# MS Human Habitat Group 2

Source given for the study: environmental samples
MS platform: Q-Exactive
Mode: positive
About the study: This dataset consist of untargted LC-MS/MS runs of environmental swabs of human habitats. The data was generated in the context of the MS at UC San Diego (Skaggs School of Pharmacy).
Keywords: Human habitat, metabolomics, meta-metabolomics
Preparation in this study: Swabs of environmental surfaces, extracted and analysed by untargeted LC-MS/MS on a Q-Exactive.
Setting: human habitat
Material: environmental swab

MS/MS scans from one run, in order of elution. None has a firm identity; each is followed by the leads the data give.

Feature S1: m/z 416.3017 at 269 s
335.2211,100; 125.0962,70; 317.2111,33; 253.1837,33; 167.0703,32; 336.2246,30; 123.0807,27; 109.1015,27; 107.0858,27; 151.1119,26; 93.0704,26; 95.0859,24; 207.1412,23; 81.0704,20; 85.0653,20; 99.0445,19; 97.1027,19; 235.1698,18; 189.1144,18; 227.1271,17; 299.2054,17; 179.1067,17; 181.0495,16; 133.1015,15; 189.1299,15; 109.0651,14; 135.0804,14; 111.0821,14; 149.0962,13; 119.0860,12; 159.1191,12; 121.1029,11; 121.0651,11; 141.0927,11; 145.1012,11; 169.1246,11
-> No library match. Formula candidates: C22H42NO6+ (77% of fragment height). Fragments with one fitting formula: 145.1012 C11H13+, 133.1015 C10H13+, 121.0651 C8H9O+, 119.0860 C9H11+, 109.1015 C8H13+, 109.0651 C7H9O+, 107.0858 C8H11+, 99.0445 C5H7O2+, 95.0859 C7H11+, 93.0704 C7H9+, 85.0653 C5H9O+, 81.0704 C6H9+.

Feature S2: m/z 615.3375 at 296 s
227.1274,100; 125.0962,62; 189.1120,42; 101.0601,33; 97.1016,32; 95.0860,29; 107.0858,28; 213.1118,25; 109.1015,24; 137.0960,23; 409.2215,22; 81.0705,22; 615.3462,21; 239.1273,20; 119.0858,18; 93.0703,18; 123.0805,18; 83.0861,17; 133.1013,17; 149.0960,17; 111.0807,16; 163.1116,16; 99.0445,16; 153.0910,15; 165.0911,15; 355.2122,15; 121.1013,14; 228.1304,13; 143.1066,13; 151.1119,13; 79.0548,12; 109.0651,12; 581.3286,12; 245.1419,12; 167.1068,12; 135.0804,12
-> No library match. Formula candidates: C31H51O12+ (100% of fragment height). Top candidate: [M+H]+ of C31H50O12. Under C31H51O12+: main product ions: 409.2215 C22H33O7+, 355.2122 C19H31O6+, 239.1273 C13H19O4+, 227.1274 C12H19O4+, 213.1118 C11H17O4+, 189.1120 C9H17O4+, 167.1068 C10H15O2+, 165.0911 C10H13O2+, 163.1116 C11H15O+, 153.0910 C9H13O2+, 151.1119 C10H15O+, 149.0960 C10H13O+, 143.1066 C8H15O2+, 137.0960 C9H13O+, 133.1013 C10H13+, 119.0858 C9H11+, 111.0807 C7H11O+, 109.1015 C8H13+, 109.0651 C7H9O+, 107.0858 C8H11+, 101.0601 C5H9O2+, 99.0445 C5H7O2+, 97.1016 C7H13+, 95.0860 C7H11+, 93.0703 C7H9+, 83.0861 C6H11+, 81.0705 C6H9+, 79.0548 C6H7+.

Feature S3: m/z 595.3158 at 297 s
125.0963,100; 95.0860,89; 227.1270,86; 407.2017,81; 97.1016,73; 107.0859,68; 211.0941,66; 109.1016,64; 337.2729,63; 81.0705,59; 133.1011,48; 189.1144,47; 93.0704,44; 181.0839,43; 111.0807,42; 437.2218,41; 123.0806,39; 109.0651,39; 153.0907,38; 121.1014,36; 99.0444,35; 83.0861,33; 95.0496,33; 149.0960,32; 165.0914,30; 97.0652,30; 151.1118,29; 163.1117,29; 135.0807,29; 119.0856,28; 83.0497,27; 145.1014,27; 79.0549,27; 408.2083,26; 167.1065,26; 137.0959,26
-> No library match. Formula: undetermined. Fragments with one fitting formula: 145.1014 C11H13+, 133.1011 C10H13+, 119.0856 C9H11+, 111.0807 C7H11O+, 109.1016 C8H13+, 109.0651 C7H9O+, 107.0859 C8H11+, 99.0444 C5H7O2+, 97.1016 C7H13+, 97.0652 C6H9O+, 95.0860 C7H11+, 95.0496 C6H7O+, 93.0704 C7H9+, 83.0861 C6H11+, 83.0497 C5H7O+, 81.0705 C6H9+, 79.0549 C6H7+.

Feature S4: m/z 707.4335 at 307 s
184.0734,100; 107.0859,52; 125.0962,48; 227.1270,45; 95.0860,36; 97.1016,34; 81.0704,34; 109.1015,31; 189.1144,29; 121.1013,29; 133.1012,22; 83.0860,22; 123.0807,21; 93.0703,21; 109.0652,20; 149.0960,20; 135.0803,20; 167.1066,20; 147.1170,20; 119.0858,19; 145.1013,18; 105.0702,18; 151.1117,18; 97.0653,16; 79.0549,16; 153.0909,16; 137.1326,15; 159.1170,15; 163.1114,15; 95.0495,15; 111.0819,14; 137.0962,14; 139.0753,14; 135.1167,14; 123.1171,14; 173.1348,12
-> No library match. Formula: undetermined. Fragments with one fitting formula: 159.1170 C12H15+, 147.1170 C11H15+, 145.1013 C11H13+, 137.1326 C10H17+, 135.1167 C10H15+, 133.1012 C10H13+, 123.1171 C9H15+, 119.0858 C9H11+, 109.1015 C8H13+, 109.0652 C7H9O+, 107.0859 C8H11+, 105.0702 C8H9+, 97.1016 C7H13+, 97.0653 C6H9O+, 95.0860 C7H11+, 95.0495 C6H7O+, 93.0703 C7H9+, 83.0860 C6H11+, 81.0704 C6H9+, 79.0549 C6H7+.

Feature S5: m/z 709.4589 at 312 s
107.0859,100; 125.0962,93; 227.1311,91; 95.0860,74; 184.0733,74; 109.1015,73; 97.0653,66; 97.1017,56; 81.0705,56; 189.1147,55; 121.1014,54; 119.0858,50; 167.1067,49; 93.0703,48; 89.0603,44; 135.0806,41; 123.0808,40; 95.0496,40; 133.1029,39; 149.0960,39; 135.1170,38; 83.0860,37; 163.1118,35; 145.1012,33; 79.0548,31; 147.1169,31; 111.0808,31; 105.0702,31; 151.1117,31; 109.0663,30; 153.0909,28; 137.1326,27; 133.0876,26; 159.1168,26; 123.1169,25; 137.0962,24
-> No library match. Formula: undetermined. Fragments with one fitting formula: 159.1168 C12H15+, 147.1169 C11H15+, 145.1012 C11H13+, 137.1326 C10H17+, 135.1170 C10H15+, 123.1169 C9H15+, 119.0858 C9H11+, 111.0808 C7H11O+, 109.1015 C8H13+, 107.0859 C8H11+, 105.0702 C8H9+, 97.1017 C7H13+, 97.0653 C6H9O+, 95.0860 C7H11+, 95.0496 C6H7O+, 93.0703 C7H9+, 89.0603 C4H9O2+, 83.0860 C6H11+, 81.0705 C6H9+, 79.0548 C6H7+.

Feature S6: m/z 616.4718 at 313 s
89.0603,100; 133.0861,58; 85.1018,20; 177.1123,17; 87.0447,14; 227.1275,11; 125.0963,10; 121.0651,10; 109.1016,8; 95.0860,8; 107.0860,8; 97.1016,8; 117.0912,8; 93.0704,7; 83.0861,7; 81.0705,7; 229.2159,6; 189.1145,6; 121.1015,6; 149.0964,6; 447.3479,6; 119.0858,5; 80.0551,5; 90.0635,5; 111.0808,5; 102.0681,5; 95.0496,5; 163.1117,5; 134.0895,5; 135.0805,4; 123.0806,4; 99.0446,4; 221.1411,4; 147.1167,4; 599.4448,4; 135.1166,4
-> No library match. Formula: undetermined. Fragments with one fitting formula: 149.0964 C10H13O+, 121.0651 C8H9O+, 119.0858 C9H11+, 117.0912 C6H13O2+, 109.1016 C8H13+, 107.0860 C8H11+, 97.1016 C7H13+, 95.0860 C7H11+, 93.0704 C7H9+, 89.0603 C4H9O2+, 87.0447 C4H7O2+, 85.1018 C6H13+, 83.0861 C6H11+, 81.0705 C6H9+.

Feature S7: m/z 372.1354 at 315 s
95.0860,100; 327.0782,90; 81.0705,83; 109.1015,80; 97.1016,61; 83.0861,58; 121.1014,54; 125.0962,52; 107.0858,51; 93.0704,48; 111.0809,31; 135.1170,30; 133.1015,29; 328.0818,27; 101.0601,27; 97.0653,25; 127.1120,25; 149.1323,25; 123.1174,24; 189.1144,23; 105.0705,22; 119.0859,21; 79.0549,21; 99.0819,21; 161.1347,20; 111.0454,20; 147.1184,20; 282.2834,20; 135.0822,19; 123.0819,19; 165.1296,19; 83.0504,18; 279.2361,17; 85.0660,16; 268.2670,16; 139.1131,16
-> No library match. Formula candidates: C20H23NO4P+ (96% of fragment height). Precursor loses C2H7N to 327.0782. Fragments with one fitting formula: 149.1323 C11H17+, 135.1170 C10H15+, 133.1015 C10H13+, 127.1120 C8H15O+, 123.1174 C9H15+, 119.0859 C9H11+, 111.0809 C7H11O+, 109.1015 C8H13+, 107.0858 C8H11+, 105.0705 C8H9+, 101.0601 C5H9O2+, 97.1016 C7H13+, 97.0653 C6H9O+, 95.0860 C7H11+, 93.0704 C7H9+, 83.0861 C6H11+, 81.0705 C6H9+, 79.0549 C6H7+.

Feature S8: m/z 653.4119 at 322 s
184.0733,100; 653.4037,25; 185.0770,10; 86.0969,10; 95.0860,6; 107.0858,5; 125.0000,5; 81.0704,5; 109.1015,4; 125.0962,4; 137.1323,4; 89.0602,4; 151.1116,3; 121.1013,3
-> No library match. Formula: undetermined. Fragments with one fitting formula: 95.0860 C7H11+, 86.0969 C5H12N+.

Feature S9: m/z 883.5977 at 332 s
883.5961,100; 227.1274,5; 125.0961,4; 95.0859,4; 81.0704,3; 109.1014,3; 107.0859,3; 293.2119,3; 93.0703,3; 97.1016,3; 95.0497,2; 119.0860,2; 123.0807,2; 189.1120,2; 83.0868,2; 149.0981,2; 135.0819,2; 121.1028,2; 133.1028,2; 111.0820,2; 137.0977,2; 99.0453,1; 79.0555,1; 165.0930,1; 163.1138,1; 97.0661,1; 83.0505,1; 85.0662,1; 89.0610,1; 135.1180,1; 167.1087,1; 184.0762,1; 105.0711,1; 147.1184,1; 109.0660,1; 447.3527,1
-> Tentatively CCCCCCCCCCCCCOCCOCCOCCOCCOCCOCCOCCOCCOCCOCCOCCOCCOCCOCCOCCO or a related isomer (C43H88O16, [M+Na]+). Class: Organooxygen compounds. Another ion of the same compound would help confirm this. Estimated probability 0.51.
Fragment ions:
  81.0704 = C6H9+
  93.0703 = C7H9+
  95.0497 = C6H7O+
  95.0859 = C7H11+
  97.1016 = C7H13+
  107.0859 = C8H11+
  109.0660 = C7H9O+
  109.1014 = C8H13+
  119.0860 = C9H11+
  135.1180 = C10H15+
  189.1120 = C9H17O4+
  227.1274 = C12H19O4+
  293.2119 = C18H29O3+
  883.5961 = precursor

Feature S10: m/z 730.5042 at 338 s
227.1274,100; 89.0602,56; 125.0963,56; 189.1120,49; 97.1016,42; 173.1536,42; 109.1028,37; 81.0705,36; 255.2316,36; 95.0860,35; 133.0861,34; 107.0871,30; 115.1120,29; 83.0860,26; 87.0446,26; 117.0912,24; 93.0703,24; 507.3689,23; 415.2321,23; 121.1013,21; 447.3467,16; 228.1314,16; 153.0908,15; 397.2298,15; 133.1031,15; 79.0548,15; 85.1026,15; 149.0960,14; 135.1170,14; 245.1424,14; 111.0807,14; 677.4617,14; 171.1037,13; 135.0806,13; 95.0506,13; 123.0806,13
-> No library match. Formula: undetermined. Fragments with one fitting formula: 135.1170 C10H15+, 133.0861 C6H13O3+, 117.0912 C6H13O2+, 115.1120 C7H15O+, 111.0807 C7H11O+, 97.1016 C7H13+, 95.0860 C7H11+, 93.0703 C7H9+, 89.0602 C4H9O2+, 87.0446 C4H7O2+, 83.0860 C6H11+, 81.0705 C6H9+, 79.0548 C6H7+.

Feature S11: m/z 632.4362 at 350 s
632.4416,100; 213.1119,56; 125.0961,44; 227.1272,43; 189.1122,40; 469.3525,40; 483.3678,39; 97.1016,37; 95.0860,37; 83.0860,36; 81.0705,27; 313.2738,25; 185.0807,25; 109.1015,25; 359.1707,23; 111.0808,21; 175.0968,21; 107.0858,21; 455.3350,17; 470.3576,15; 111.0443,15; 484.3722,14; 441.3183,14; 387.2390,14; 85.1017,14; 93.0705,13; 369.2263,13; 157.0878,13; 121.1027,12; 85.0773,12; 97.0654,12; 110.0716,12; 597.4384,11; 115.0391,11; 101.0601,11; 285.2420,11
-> Best ion formula, uncertain: C33H62NO10+.
Fragment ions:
  81.0705 = C6H9+
  83.0860 = C6H11+
  85.1017 = C6H13+
  93.0705 = C7H9+
  95.0860 = C7H11+
  97.0654 = C6H9O+
  97.1016 = C7H13+
  101.0601 = C5H9O2+
  107.0858 = C8H11+
  109.1015 = C8H13+
  111.0443 = C6H7O2+
  111.0808 = C7H11O+
  115.0391 = C5H7O3+
  175.0968 = C8H15O4+
  185.0807 = C9H13O4+
  189.1122 = C9H17O4+
  213.1119 = C11H17O4+
  227.1272 = C12H19O4+
  285.2420 = C17H33O3+
  313.2738 = C19H37O3+
  359.1707 = C17H27O8+
  369.2263 = C20H33O6+
  387.2390 = C20H35O7+
  469.3525 = C27H49O6+
  483.3678 = C28H51O6+
  632.4416 = precursor

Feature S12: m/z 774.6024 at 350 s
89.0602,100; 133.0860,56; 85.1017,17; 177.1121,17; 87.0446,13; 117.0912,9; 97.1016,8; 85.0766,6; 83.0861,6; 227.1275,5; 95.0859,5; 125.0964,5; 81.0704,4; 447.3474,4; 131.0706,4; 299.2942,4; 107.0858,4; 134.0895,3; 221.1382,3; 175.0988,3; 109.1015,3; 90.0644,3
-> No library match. Formula: undetermined. Fragments with one fitting formula: 117.0912 C6H13O2+, 97.1016 C7H13+, 95.0859 C7H11+, 89.0602 C4H9O2+, 87.0446 C4H7O2+, 85.1017 C6H13+, 85.0766 C4H9N2+, 83.0861 C6H11+.

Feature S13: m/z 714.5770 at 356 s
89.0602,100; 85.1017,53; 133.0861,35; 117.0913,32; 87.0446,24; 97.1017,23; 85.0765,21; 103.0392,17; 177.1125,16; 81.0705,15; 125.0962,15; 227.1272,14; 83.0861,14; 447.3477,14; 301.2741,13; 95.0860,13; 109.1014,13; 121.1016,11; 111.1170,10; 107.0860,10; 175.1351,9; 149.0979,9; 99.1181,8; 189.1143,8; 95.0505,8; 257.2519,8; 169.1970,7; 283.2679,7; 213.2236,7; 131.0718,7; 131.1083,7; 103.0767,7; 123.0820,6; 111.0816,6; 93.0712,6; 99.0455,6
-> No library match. Formula: undetermined. Fragments with one fitting formula: 117.0913 C6H13O2+, 111.1170 C8H15+, 109.1014 C8H13+, 107.0860 C8H11+, 103.0392 C4H7O3+, 97.1017 C7H13+, 95.0860 C7H11+, 89.0602 C4H9O2+, 87.0446 C4H7O2+, 85.1017 C6H13+, 85.0765 C4H9N2+, 83.0861 C6H11+, 81.0705 C6H9+.

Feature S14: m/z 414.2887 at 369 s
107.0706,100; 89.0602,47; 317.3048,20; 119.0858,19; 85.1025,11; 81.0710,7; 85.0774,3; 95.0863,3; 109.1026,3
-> Tentatively 2-(2-pentadecoxyethoxy)ethyl hydrogen sulfate, CCCCCCCCCCCCCCCOCCOCCOS(=O)(=O)O or a related isomer (C19H40O6S, [M+NH4]+). Class: Organic sulfuric acids and derivatives. Estimated probability 0.66.
Fragment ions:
  81.0710 = C6H9+
  89.0602 = C4H9O2+
  107.0706 = C4H11O3+
  119.0858 = C9H11+
  317.3048 = C19H41O3+
Chance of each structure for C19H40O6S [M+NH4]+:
  2-(2-pentadecoxyethoxy)ethyl hydrogen sulfate, CCCCCCCCCCCCCCCOCCOCCOS(=O)(=O)O: 0.66
  none of these: 0.34

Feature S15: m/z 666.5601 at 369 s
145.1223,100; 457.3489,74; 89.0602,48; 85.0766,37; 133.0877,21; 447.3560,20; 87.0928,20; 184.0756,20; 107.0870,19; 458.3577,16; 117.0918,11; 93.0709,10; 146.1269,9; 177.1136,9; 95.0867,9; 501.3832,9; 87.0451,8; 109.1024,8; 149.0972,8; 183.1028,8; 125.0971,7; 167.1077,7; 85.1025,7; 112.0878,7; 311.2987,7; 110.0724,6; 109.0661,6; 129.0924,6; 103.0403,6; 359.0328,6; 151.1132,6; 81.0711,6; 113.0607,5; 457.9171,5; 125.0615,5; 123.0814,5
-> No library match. Formula: undetermined. Fragments with one fitting formula: 167.1077 C10H15O2+, 149.0972 C10H13O+, 117.0918 C6H13O2+, 113.0607 C6H9O2+, 89.0602 C4H9O2+, 85.0766 C4H9N2+.

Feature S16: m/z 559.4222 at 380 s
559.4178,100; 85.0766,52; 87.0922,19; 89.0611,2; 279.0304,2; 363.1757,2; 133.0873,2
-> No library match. Formula: undetermined. Fragments with one fitting formula: 87.0922 C4H11N2+, 85.0766 C4H9N2+.
